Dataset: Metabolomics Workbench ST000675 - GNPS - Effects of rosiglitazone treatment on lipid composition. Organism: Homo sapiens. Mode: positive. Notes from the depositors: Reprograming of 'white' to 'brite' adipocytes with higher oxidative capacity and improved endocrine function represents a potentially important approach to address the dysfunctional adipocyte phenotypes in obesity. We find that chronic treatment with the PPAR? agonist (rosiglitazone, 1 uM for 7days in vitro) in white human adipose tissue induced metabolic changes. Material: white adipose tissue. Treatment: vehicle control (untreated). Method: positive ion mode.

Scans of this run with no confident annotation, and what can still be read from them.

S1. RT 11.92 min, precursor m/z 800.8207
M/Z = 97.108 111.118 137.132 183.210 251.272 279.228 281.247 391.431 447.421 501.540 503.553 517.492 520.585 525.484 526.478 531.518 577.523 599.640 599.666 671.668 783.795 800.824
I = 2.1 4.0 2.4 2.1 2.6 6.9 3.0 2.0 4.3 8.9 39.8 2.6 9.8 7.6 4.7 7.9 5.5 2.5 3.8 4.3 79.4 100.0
ann = - - - - - - - - [C30H55O2+] [C36H69+] [C36H71+] - [C36H74N+] - - [C36H67O2+] - - - [C46H87O2+] [C54H103O2+ loss of NH3] [precursor]
ID: Ion formula probably C54H106NO2+. Confidence 0.59.

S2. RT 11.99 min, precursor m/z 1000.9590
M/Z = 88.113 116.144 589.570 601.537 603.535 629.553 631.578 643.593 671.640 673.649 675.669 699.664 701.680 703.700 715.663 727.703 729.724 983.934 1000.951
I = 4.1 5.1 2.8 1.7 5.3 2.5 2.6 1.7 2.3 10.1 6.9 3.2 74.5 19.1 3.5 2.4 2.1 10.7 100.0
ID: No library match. No formula scored well. Mass differences fit NH3 to 983.934. Low-mass fragments fit 116.144 C7H18N+, 88.113 C5H14N+.

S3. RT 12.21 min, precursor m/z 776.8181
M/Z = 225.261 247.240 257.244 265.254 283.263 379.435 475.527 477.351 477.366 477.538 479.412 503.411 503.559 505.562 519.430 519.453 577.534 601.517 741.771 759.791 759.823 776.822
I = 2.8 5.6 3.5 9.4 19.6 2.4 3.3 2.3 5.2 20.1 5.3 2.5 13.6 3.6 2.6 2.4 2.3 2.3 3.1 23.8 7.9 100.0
ann = - - - [C18H33O+] [C18H35O2+] - [C34H67+] - - [C34H69+] - - [C36H71+] - - - - - - [C52H103O2+ loss of NH3] - [precursor]
ID: Ion formula probably C52H106NO2+. A better scan would help confirm this. Confidence 0.68.

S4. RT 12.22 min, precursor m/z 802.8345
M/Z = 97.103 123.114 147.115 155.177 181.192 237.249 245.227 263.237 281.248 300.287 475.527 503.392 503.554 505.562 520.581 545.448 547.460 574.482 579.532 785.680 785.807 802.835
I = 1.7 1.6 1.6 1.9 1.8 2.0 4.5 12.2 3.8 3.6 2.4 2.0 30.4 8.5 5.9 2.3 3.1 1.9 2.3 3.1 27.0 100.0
ann = - - - - - - [C18H29+] [C18H31O+] [C18H33O2+] - [C34H67+] - [C36H71+] - [C36H74N+] - - - - - [C54H105O2+ loss of NH3] [precursor]
ID: Ion formula probably C54H108NO2+. Confidence 0.58.

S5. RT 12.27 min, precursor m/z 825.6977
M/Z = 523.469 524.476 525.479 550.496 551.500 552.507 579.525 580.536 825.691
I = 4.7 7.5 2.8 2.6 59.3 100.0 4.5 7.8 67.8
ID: Ion formula probably C53H93O6+.

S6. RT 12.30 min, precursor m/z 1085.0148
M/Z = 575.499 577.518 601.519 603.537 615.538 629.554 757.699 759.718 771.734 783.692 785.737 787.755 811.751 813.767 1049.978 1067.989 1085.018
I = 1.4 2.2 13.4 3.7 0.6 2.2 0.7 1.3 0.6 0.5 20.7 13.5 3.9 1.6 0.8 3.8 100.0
ann = - - [C39H69O4+] [C39H71O4+] - [C41H73O4+] - [C50H95O4+] - - [C52H97O4+] [C52H99O4+] [C54H99O4+] [C54H101O4+] [C70H129O5+ loss of H2O + NH3] [C70H131O6+ loss of NH3] [precursor]
ID: Ion formula probably C70H134NO6+.

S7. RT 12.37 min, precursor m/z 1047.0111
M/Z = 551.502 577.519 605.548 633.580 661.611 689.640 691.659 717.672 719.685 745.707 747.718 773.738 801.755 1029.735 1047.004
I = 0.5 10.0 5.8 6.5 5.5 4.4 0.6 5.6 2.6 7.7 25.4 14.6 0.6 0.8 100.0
ann = - [C37H69O4+] [C39H73O4+] [C41H77O4+] [C43H81O4+] [C45H85O4+] - [C47H89O4+] - [C49H93O4+] [C49H95O4+] [C51H97O4+] - - [precursor]
ID: Ion formula probably C67H132NO6+.

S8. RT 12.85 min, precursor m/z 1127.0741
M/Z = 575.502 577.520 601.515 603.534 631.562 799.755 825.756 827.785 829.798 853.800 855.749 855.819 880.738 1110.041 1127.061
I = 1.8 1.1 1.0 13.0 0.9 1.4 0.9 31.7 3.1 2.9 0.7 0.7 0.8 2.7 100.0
ann = - - - - - [C53H99O4+] - [C55H103O4+] [C55H105O4+] [C57H105O4+] - - - [C73H137O6+ loss of NH3] [precursor]
ID: Ion formula probably C73H140NO6+.

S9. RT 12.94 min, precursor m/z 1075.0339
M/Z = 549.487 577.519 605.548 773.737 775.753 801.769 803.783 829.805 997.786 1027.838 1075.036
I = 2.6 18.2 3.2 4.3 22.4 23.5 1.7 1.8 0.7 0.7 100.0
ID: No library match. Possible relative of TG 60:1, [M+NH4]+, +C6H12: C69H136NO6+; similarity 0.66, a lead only. No formula scored well.

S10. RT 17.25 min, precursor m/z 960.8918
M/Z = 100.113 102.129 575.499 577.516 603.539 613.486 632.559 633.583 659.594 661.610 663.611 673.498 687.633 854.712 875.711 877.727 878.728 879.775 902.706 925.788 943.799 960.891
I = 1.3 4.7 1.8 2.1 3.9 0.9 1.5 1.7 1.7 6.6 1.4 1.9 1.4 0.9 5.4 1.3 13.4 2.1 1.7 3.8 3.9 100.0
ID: Ion formula C61H118NO6+; adduct and structure open.

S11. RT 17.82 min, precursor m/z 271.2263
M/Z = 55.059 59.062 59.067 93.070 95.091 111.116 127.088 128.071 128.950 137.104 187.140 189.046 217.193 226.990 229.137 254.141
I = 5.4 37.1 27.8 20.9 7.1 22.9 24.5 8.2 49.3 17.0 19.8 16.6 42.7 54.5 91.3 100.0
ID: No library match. No formula scored well. Mass differences fit 3 H2O to 217.193. Low-mass fragments fit 111.116 C8H15+.

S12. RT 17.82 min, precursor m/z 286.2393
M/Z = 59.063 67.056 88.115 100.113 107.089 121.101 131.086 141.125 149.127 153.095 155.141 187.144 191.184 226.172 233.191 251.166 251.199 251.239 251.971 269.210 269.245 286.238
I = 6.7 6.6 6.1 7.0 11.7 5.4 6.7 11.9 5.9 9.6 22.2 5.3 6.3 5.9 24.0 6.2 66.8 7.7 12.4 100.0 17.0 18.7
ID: Ion formula probably C16H32NO3+.

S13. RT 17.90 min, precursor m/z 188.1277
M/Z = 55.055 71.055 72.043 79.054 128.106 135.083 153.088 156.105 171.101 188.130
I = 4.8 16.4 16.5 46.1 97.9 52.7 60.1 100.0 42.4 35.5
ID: Ion formula C9H18NO3+; adduct and structure open. A better scan would help confirm this.

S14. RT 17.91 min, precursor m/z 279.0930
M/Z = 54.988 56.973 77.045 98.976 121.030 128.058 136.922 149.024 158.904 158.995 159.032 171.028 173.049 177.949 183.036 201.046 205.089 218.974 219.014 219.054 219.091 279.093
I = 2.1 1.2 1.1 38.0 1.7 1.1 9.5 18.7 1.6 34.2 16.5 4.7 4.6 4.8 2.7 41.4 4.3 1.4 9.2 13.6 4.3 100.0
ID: [M+H]+ of C18H15OP: Triphenylphosphine oxide, O=P(c1ccccc1)(c1ccccc1)c1ccccc1, or an isomer much like it.

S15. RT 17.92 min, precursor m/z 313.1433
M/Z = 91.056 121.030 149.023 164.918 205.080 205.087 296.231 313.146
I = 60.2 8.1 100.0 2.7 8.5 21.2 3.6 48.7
ann = - - [C8H5O3+] - - [C12H13O3+] - [precursor]
ID: Likely Benzyl butyl phthalate, CCCCOC(=O)c1ccccc1C(=O)OCc1ccccc1 or a close isomer (C19H20O4, [M+H]+). Class: Benzene and substituted derivatives. A better scan would help confirm this. Confidence 0.79.
Structure candidates for C19H20O4 [M+H]+, most likely first: Benzyl butyl phthalate, CCCCOC(=O)c1ccccc1C(=O)OCc1ccccc1 (79%) | something else (21%)

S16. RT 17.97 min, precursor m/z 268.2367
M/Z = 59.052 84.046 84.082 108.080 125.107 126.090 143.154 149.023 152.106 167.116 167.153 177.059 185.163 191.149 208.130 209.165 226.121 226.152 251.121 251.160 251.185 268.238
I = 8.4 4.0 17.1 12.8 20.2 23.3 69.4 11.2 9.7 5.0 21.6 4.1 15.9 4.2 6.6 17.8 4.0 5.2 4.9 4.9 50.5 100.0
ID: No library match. No formula scored well. Mass differences fit C3H9N to 209.165. Low-mass fragments fit 143.154 C8H19N2+, 125.107 C7H13N2+, 108.080 C7H10N+.

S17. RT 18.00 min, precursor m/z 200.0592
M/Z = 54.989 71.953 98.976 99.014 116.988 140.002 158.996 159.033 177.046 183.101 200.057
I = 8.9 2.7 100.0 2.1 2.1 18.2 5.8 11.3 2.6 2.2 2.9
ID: Probably not a sample metabolite as such: calcium adduct ion, CaC7H14NO3+. Confidence 0.58.

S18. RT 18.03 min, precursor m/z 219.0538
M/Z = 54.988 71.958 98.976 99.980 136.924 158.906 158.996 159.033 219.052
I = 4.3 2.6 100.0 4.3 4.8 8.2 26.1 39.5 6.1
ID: Likely metal adduct ion. Confidence 0.60.

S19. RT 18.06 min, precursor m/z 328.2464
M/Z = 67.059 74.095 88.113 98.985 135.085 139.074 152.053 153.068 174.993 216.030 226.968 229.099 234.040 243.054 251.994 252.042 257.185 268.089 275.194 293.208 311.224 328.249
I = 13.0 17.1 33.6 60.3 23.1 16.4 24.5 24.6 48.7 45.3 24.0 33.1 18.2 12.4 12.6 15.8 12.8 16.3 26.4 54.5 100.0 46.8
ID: Ion formula probably C18H34NO4+. A better scan would help confirm this.

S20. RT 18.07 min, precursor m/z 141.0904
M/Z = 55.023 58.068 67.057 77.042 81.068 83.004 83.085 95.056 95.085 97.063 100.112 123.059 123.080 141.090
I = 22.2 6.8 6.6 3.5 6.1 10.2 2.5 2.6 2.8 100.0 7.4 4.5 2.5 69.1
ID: Ion formula C8H13O2+; adduct and structure open. A better scan would help confirm this. Some main peaks are unassigned, so the spectrum may be mixed.

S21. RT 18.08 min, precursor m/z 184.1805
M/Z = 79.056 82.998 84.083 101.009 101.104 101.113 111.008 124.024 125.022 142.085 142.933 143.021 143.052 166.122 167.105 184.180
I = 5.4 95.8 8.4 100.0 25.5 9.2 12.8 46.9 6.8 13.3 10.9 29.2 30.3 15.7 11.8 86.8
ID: Ion formula probably C10H22N3+. This spectrum alone may not be enough to confirm it. Some main peaks are unassigned, so the spectrum may be mixed.

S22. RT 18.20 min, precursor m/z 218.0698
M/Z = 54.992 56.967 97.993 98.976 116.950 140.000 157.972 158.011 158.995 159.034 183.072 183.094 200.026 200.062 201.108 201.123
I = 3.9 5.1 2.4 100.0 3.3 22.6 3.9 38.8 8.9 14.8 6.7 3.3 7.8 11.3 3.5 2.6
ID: Probably not a sample metabolite as such: calcium adduct ion, CaC7H16NO4+. Confidence 0.62.
